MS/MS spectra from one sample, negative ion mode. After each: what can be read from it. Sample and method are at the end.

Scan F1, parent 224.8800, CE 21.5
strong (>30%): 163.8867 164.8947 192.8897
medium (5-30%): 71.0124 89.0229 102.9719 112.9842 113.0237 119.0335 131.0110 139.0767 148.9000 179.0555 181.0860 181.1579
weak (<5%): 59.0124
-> Likely inorganic or metal-containing ion. Estimated probability 0.80. Elutes at 2224 s.

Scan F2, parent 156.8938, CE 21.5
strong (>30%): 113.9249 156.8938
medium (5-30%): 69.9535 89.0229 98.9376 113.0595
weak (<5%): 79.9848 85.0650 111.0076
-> Likely inorganic or metal-containing ion. Estimated probability 0.80. The spectrum may be mixed. Elutes at 2224 s.

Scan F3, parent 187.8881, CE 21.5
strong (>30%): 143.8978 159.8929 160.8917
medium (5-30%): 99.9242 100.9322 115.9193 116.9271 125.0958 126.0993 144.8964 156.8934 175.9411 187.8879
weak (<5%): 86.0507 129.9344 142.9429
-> Likely inorganic or metal-containing ion. Estimated probability 0.80. Elutes at 2226 s.

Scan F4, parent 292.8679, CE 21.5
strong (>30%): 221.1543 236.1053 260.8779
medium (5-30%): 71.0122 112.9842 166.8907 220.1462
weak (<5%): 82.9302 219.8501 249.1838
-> Likely inorganic or metal-containing ion. A better scan would help confirm this. Estimated probability 0.78. The spectrum may be mixed. Elutes at 2226 s.

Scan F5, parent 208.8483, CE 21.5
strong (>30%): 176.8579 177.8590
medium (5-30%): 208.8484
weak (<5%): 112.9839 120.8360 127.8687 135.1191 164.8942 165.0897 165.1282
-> Likely inorganic or metal-containing ion. Estimated probability 0.80. Elutes at 2226 s.

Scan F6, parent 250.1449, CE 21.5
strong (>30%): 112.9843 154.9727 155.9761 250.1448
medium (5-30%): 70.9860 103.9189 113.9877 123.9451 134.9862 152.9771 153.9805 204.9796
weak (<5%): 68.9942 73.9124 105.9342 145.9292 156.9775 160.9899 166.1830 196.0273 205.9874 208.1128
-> Likely inorganic or metal-containing ion. Estimated probability 0.80. The spectrum may be mixed. Elutes at 2227 s.

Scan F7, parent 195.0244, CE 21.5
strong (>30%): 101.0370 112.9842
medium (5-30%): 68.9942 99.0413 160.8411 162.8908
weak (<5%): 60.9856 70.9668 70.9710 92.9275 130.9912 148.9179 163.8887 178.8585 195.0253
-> Likely inorganic or metal-containing ion. Estimated probability 0.80. Elutes at 2228 s.

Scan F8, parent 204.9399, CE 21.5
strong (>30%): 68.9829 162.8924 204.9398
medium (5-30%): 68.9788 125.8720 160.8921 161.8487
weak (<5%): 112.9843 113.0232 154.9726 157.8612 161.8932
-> Likely inorganic or metal-containing ion. Estimated probability 0.80. Elutes at 2228 s.

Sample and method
Organism: Solanum lycopersicum
Acquired on: Thermo Q Exactive Plus Orbitrap
Preparation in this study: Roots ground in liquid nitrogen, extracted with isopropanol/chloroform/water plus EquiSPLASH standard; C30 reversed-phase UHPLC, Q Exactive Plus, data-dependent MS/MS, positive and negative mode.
Strain: Moneymaker
Treatment: hypoxia (48 h waterlogging)
Material: roots
Extract: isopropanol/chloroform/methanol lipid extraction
Method: C30 reversed phase, negative mode
Study: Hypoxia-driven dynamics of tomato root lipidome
